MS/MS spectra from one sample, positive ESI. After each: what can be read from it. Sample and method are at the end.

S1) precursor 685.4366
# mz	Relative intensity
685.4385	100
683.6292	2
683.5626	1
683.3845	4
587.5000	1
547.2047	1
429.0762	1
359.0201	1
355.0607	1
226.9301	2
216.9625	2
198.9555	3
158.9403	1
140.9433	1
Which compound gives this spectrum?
The ion is C42H63NaO4P+. Another ion of the same compound would help confirm this. Retention 533 s.

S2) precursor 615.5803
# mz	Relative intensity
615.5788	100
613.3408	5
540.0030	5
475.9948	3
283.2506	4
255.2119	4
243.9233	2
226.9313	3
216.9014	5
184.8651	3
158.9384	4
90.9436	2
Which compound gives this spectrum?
Reads as inorganic or metal-containing ion. A better scan would help confirm this. Confidence 0.78. Retention 545 s.

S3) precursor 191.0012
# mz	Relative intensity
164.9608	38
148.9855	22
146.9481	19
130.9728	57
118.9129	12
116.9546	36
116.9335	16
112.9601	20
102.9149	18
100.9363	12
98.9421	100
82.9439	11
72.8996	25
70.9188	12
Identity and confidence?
Reads as inorganic or metal-containing ion. Confidence 0.80. Retention 573 s.

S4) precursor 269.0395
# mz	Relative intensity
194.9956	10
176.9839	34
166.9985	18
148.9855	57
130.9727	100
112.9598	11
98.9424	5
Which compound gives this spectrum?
Reads as inorganic or metal-containing ion. Confidence 0.80. Retention 573 s.

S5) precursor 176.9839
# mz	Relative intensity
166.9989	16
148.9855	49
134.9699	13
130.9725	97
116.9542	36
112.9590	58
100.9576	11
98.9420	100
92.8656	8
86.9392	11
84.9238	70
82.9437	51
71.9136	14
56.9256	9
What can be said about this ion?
Reads as inorganic or metal-containing ion. Confidence 0.80. Retention 573 s.

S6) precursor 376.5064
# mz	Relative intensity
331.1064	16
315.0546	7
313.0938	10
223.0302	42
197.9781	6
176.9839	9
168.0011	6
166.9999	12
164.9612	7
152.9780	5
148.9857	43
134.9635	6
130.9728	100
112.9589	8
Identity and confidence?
Reads as inorganic or metal-containing ion. A better scan would help confirm this. Confidence 0.78. Retention 574 s.

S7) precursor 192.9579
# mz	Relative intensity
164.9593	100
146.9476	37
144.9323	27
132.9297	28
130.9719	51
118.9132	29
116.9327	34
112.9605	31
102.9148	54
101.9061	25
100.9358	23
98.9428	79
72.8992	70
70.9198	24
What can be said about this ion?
Reads as inorganic or metal-containing ion. Confidence 0.80. Retention 579 s.

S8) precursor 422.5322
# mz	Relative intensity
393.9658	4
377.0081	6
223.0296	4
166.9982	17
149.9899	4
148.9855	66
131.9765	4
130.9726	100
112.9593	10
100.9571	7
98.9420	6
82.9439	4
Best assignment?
Reads as inorganic or metal-containing ion. Confidence 0.80. Retention 580 s.

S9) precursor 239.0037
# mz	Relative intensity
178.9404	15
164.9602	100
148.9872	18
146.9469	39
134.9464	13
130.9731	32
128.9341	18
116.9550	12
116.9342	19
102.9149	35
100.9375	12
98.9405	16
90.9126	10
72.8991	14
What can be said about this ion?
Reads as inorganic or metal-containing ion. Confidence 0.80. Retention 591 s.

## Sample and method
Organism: Micrococcus sp.
Mass spectrometer: impact HD
Material: culture extract of skin isolate
Medium: TSB
Extract: SPE HLB, 100% MeOH elution
Setting: human skin isolate
Title: Human Skin Microbiome Isolates
